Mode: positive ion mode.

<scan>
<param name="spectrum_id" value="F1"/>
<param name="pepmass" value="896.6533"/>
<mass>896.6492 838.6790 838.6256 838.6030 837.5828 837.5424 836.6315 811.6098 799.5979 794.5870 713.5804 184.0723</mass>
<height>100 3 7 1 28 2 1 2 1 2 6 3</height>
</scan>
Best ion formula, uncertain: C52H92NNaO7P+. This scan alone may not settle the call. It comes off at 7.5 min.

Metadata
Sample origin: Homo sapiens
This injection: material: plasma; method: QTOF positive mode
Study: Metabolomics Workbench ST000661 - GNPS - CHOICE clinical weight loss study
